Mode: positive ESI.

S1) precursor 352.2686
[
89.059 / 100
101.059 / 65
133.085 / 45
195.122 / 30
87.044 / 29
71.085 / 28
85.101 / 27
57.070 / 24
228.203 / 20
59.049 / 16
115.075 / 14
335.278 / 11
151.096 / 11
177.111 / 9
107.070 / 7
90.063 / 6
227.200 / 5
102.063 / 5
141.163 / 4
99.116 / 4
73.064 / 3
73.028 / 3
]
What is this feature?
Ion C17H38NO6+, likely [M+NH4]+ of C17H34O6; structure open. Estimated probability 0.90. Eluted at 1717 s.
Fragment ions: 227.200 C14H27O2+; 195.122 C8H19O5+; 177.111 C8H17O4+; 151.096 C6H15O4+; 141.163 C10H21+; 133.085 C6H13O3+; 115.075 C6H11O2+; 107.070 C4H11O3+; 101.059 C5H9O2+; 89.059 C4H9O2+; 87.044 C4H7O2+; 85.101 C6H13+; 71.085 C5H11+; 59.049 C3H7O+; 57.070 C4H9+

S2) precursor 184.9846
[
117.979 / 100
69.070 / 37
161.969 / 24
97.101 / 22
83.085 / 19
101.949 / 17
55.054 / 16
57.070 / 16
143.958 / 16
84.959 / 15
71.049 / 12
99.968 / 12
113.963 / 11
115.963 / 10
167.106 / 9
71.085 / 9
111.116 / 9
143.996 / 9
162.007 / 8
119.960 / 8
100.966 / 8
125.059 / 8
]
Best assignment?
Unknown. Eluted at 1718 s.

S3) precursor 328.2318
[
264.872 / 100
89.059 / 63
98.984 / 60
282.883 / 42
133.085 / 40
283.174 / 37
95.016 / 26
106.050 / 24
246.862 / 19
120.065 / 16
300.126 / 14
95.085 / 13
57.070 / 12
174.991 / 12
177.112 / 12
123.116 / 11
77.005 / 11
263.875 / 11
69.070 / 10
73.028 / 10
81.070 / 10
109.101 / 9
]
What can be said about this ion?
Ion formula probably C14H34NO7+. Eluted at 1718 s.

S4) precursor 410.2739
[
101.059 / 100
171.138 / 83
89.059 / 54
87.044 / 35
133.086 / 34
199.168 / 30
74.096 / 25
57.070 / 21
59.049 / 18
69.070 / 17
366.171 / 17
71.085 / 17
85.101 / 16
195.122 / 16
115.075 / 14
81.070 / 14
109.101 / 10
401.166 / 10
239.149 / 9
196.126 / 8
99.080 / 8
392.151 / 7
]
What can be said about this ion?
Ranked ion formulas (unconfirmed): C19H40NO8+ 0.51. If C19H40NO8+: fragments: 239.149 C10H23O6+, 199.168 C12H23O2+, 195.122 C8H19O5+, 171.138 C10H19O2+, 133.086 C6H13O3+, 115.075 C6H11O2+, 109.101 C8H13+, 101.059 C5H9O2+, 99.080 C6H11O+, 89.059 C4H9O2+, 87.044 C4H7O2+, 85.101 C6H13+, 81.070 C6H9+, 71.085 C5H11+, 69.070 C5H9+, 59.049 C3H7O+, 57.070 C4H9+. Eluted at 1719 s.

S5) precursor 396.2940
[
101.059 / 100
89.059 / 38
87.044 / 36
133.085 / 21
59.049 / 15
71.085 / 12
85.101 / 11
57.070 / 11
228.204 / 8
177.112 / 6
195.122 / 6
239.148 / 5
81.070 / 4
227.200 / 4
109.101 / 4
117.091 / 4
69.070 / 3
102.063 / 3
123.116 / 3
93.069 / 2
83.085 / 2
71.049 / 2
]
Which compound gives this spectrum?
Ion C19H42NO7+, likely [M+NH4]+ of C19H38O7; structure open. Estimated probability 0.83. Eluted at 1719 s.
Fragment ions: 239.148 C10H23O6+; 195.122 C8H19O5+; 177.112 C8H17O4+; 133.085 C6H13O3+; 101.059 C5H9O2+; 89.059 C4H9O2+; 87.044 C4H7O2+; 85.101 C6H13+; 81.070 C6H9+; 71.085 C5H11+; 59.049 C3H7O+; 57.070 C4H9+

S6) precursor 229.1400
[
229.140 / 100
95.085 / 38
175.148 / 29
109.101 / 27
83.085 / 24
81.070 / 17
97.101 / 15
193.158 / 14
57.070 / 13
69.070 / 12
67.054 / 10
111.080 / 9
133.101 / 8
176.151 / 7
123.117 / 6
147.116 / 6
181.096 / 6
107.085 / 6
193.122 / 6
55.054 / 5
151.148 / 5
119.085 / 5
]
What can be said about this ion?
Ion C10H22NaO4+, likely [M+Na]+ of C10H22O4; structure open. Class: Organooxygen compounds. Another ion of the same compound would help confirm this. Estimated probability 0.86. Eluted at 1719 s.
Fragment ions: 229.140 C10H22NaO4+ precursor; 133.101 C10H13+; 123.117 C9H15+; 119.085 C9H11+; 111.080 C7H11O+; 109.101 C8H13+; 107.085 C8H11+; 97.101 C7H13+; 95.085 C7H11+; 83.085 C6H11+; 81.070 C6H9+; 69.070 C5H9+; 67.054 C5H7+; 57.070 C4H9+; 55.054 C4H7+

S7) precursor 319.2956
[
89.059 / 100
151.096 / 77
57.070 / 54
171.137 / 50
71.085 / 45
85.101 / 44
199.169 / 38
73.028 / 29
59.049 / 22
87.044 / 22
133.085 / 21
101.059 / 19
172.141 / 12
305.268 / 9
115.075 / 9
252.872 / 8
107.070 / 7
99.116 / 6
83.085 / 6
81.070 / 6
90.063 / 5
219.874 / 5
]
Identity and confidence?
Small ions: 133.085 C6H13O3+, 115.075 C6H11O2+, 107.070 C4H11O3+, 101.059 C5H9O2+, 99.116 C7H15+, 89.059 C4H9O2+, 87.044 C4H7O2+, 85.101 C6H13+, 83.085 C6H11+, 81.070 C6H9+, 73.028 C3H5O2+, 71.085 C5H11+, 59.049 C3H7O+, 57.070 C4H9+. Often a marker: 133.085 (polyethylene glycol unit), 89.059 (polyethylene glycol unit); isomers are possible. Eluted at 1720 s.

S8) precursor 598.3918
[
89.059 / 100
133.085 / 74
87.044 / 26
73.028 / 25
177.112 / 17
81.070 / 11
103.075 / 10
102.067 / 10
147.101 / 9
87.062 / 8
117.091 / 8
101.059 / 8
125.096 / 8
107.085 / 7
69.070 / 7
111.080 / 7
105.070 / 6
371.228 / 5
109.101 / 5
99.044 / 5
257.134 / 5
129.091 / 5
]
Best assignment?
Ranked ion formulas (unconfirmed): C32H56NO9+ 0.37. Small ions: 147.101 C7H15O3+, 133.085 C6H13O3+, 129.091 C7H13O2+, 125.096 C8H13O+, 117.091 C6H13O2+, 111.080 C7H11O+, 109.101 C8H13+, 107.085 C8H11+, 105.070 C8H9+, 103.075 C5H11O2+, 101.059 C5H9O2+, 99.044 C5H7O2+, 89.059 C4H9O2+, 87.044 C4H7O2+, 81.070 C6H9+, 73.028 C3H5O2+, 69.070 C5H9+. Often a marker: 133.085 (polyethylene glycol unit), 89.059 (polyethylene glycol unit); isomers are possible. Eluted at 1720 s.

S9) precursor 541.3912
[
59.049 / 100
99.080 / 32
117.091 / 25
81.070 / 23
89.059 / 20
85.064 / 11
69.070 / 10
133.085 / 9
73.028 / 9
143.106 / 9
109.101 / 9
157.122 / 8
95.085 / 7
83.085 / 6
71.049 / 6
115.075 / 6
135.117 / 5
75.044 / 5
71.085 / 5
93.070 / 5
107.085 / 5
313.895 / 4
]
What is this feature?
Ion C27H57O10+, likely [M+H]+ of C27H56O10; structure open. A better scan would help confirm this. Estimated probability 0.74. Eluted at 1720 s.
Fragment ions: 157.122 C9H17O2+; 143.106 C8H15O2+; 135.117 C10H15+; 133.085 C6H13O3+; 117.091 C6H13O2+; 115.075 C6H11O2+; 109.101 C8H13+; 107.085 C8H11+; 99.080 C6H11O+; 95.085 C7H11+; 93.070 C7H9+; 89.059 C4H9O2+; 85.064 C5H9O+; 83.085 C6H11+; 81.070 C6H9+; 75.044 C3H7O2+; 73.028 C3H5O2+; 71.085 C5H11+; 71.049 C4H7O+; 69.070 C5H9+; 59.049 C3H7O+

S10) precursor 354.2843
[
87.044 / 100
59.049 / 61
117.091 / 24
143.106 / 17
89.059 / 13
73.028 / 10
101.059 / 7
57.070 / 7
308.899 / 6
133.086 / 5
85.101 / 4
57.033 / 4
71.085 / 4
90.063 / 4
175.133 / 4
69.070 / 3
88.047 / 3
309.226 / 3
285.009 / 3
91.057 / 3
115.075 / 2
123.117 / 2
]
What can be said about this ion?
Ion C17H40NO6+, likely [M+NH4]+ of C17H36O6; structure open. Class: Organooxygen compounds. Estimated probability 0.82. Eluted at 1722 s.
Candidates for C17H36O6 [M+NH4]+, with the chance of each: 0.10 CCOCC(C)OCC(C)OCC(C)OCC(C)OCC(C)O; 0.04 CCOC(C)COC(C)COC(C)COC(C)COC(C)CO; 0.86 not listed
Fragment ions: 143.106 C8H15O2+; 133.086 C6H13O3+; 117.091 C6H13O2+; 101.059 C5H9O2+; 89.059 C4H9O2+; 87.044 C4H7O2+; 85.101 C6H13+; 73.028 C3H5O2+; 59.049 C3H7O+; 57.070 C4H9+; 57.033 C3H5O+

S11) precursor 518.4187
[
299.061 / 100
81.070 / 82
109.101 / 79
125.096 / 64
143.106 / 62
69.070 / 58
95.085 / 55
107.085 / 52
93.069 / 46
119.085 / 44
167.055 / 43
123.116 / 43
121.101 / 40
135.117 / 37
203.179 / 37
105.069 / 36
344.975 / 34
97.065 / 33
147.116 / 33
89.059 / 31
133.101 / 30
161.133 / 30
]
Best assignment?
Small ions: 147.116 C11H15+, 143.106 C8H15O2+, 135.117 C10H15+, 133.101 C10H13+, 125.096 C8H13O+, 123.116 C9H15+, 121.101 C9H13+, 119.085 C9H11+, 109.101 C8H13+, 107.085 C8H11+, 105.069 C8H9+, 97.065 C6H9O+, 95.085 C7H11+, 93.069 C7H9+, 89.059 C4H9O2+, 81.070 C6H9+, 69.070 C5H9+. Often a marker: 89.059 (polyethylene glycol unit); isomers are possible. Eluted at 1722 s.

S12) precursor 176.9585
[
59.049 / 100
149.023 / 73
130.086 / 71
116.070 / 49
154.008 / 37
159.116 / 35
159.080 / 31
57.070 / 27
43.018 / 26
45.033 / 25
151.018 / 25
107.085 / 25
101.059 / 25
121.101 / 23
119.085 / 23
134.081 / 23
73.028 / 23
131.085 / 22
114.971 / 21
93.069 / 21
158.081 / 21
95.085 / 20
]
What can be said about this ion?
No confident match or formula. Eluted at 1725 s.

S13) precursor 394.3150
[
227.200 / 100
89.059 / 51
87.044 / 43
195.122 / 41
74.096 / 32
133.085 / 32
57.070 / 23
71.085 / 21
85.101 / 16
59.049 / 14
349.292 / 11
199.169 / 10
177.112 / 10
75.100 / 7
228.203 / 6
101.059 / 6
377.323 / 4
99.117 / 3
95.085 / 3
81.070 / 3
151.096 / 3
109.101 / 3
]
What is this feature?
Ion formula probably C20H44NO6+. Estimated probability 0.84. Eluted at 1726 s.
Fragment ions: 199.169 C12H23O2+; 195.122 C8H19O5+; 177.112 C8H17O4+; 133.085 C6H13O3+; 101.059 C5H9O2+; 89.059 C4H9O2+; 87.044 C4H7O2+; 85.101 C6H13+; 71.085 C5H11+; 59.049 C3H7O+; 57.070 C4H9+

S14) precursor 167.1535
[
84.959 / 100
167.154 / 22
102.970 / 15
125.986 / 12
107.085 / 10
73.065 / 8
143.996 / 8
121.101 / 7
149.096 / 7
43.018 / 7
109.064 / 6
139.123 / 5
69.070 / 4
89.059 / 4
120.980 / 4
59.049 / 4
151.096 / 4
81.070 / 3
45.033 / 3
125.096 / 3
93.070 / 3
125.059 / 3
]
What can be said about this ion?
Ion formula probably C10H19N2+. The call may need more than this one scan. Much of the strong signal is not assigned to this ion. Eluted at 1726 s.

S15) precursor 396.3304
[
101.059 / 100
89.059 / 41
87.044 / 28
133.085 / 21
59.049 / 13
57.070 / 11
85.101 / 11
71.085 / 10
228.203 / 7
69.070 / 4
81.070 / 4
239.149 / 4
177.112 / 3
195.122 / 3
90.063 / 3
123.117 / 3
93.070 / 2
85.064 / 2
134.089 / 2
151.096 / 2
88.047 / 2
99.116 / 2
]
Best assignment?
Ion C20H46NO6+, likely [M+NH4]+ of C20H42O6; structure open. Class: Organooxygen compounds. Estimated probability 0.87. Eluted at 1728 s.
Candidates for C20H42O6 [M+NH4]+, with the chance of each: 0.20 2-[2-[2-[2-(2-decoxyethoxy)ethoxy]ethoxy]ethoxy]ethanol, CCCCCCCCCCOCCOCCOCCOCCOCCO; 0.06 CCCCCCCCC(C)OCCOCCOCCOCCOCCO; 0.03 CCCCCCC(C)CCOCCOCCOCCOCCOCCO; 0.71 not listed
Fragment ions: 133.085 C6H13O3+; 101.059 C5H9O2+; 89.059 C4H9O2+; 87.044 C4H7O2+; 85.101 C6H13+; 71.085 C5H11+; 59.049 C3H7O+; 57.070 C4H9+

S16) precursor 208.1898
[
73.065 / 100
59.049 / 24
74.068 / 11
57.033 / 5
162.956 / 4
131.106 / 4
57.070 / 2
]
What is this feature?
Ion C10H26NO3+, likely [M+NH4]+ of C10H22O3; structure open. Class: Organooxygen compounds. Estimated probability 0.88. Eluted at 1729 s.
Fragment ions: 73.065 C4H9O+; 59.049 C3H7O+; 57.033 C3H5O+

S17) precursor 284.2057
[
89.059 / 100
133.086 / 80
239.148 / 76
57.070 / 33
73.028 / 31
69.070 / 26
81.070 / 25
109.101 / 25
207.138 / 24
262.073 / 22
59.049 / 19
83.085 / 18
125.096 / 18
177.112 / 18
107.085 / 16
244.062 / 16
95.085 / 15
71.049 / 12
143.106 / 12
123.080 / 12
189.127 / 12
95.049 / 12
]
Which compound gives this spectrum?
Ion formula probably C12H30NO6+. The call may need more than this one scan. Estimated probability 0.75. Eluted at 1730 s.
Candidates for C12H26O6 [M+NH4]+, with the chance of each: 0.39 3,6,9,12,15-Pentaoxaheptadecan-1-ol, CCOCCOCCOCCOCCOCCO; 0.61 not listed
Fragment ions: 239.148 C10H23O6+; 143.106 C8H15O2+; 133.086 C6H13O3+; 125.096 C8H13O+; 123.080 C8H11O+; 109.101 C8H13+; 107.085 C8H11+; 95.085 C7H11+; 95.049 C6H7O+; 89.059 C4H9O2+; 83.085 C6H11+; 81.070 C6H9+; 73.028 C3H5O2+; 71.049 C4H7O+; 69.070 C5H9+; 59.049 C3H7O+; 57.070 C4H9+

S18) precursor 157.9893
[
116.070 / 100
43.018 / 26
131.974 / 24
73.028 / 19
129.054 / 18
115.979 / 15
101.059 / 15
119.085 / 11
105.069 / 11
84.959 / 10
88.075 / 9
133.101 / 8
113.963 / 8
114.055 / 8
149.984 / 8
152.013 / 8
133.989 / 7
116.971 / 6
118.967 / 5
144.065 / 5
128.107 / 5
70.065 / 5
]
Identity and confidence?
Neutral losses: C2H2O to 115.979. Small ions: 43.018 C2H3O+. Eluted at 1731 s.

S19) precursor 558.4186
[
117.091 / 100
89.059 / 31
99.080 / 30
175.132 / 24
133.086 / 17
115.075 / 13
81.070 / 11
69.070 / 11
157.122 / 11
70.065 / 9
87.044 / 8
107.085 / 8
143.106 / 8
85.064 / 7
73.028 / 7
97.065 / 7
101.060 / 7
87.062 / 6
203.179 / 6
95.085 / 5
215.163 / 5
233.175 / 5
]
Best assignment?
Tentatively PPG (9), CC(O)COC(C)COC(C)COC(C)COC(C)COC(C)COC(C)COC(C)COC(C)CO or a related isomer (C27H56O10, [M+NH4]+). Estimated probability 0.69. Eluted at 1733 s.
Candidates for C27H56O10 [M+NH4]+, with the chance of each: 0.21 PPG (9), CC(O)COC(C)COC(C)COC(C)COC(C)COC(C)COC(C)COC(C)COC(C)CO; 0.79 not listed
Fragment ions: 233.175 C12H25O4+; 215.163 C12H23O3+; 203.179 C15H23+; 175.132 C9H19O3+; 157.122 C9H17O2+; 143.106 C8H15O2+; 133.086 C6H13O3+; 117.091 C6H13O2+; 115.075 C6H11O2+; 107.085 C8H11+; 101.060 C5H9O2+; 99.080 C6H11O+; 97.065 C6H9O+; 95.085 C7H11+; 89.059 C4H9O2+; 87.044 C4H7O2+; 85.064 C5H9O+; 81.070 C6H9+; 73.028 C3H5O2+; 69.070 C5H9+

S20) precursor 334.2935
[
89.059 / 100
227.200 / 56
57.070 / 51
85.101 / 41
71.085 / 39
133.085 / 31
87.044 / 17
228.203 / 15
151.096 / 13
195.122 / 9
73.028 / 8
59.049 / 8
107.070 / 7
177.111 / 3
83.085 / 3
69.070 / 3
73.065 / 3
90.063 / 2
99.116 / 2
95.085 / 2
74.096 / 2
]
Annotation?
Ion formula probably C18H40NO4+. Estimated probability 0.59. Eluted at 1734 s.
Candidates for C18H36O4 [M+NH4]+, with the chance of each: 0.25 2-[2-(2-dodec-1-enoxyethoxy)ethoxy]ethanol, CCCCCCCCCCC=COCCOCCOCCO; 0.75 not listed
Fragment ions: 151.096 C6H15O4+; 107.070 C4H11O3+; 87.044 C4H7O2+; 85.101 C6H13+; 73.028 C3H5O2+; 71.085 C5H11+; 59.049 C3H7O+; 57.070 C4H9+

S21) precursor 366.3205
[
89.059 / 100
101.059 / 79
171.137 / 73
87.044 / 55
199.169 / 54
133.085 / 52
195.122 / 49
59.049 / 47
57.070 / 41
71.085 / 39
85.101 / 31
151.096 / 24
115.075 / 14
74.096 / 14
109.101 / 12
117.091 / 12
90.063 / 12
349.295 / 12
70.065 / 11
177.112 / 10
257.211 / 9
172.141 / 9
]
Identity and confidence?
Tentatively 2-[2-[2-(2-undecoxyethoxy)ethoxy]ethoxy]ethanol, CCCCCCCCCCCOCCOCCOCCOCCO or a related isomer (C19H40O5, [M+NH4]+). Class: Organooxygen compounds. Estimated probability 0.52. Eluted at 1736 s.
Candidates for C19H40O5 [M+NH4]+, with the chance of each: 0.14 2-[2-[2-(2-undecoxyethoxy)ethoxy]ethoxy]ethanol, CCCCCCCCCCCOCCOCCOCCOCCO; 0.86 not listed
Fragment ions: 199.169 C12H23O2+; 195.122 C8H19O5+; 171.137 C10H19O2+; 151.096 C6H15O4+; 117.091 C6H13O2+; 115.075 C6H11O2+; 109.101 C8H13+; 101.059 C5H9O2+; 87.044 C4H7O2+; 85.101 C6H13+; 71.085 C5H11+; 59.049 C3H7O+; 57.070 C4H9+

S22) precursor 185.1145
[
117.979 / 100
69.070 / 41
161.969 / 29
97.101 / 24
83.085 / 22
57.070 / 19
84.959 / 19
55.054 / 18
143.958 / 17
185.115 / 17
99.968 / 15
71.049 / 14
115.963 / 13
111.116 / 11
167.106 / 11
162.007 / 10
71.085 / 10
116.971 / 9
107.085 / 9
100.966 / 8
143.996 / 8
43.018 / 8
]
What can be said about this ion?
Small ions: 71.085 C5H11+, 57.070 C4H9+. Eluted at 1747 s.

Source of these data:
Organism: Archangium primigenium
Mass spectrometer: Orbitrap Fusion
Method: Orbitrap Fusion
Data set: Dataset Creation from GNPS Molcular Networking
Tags: Archangium
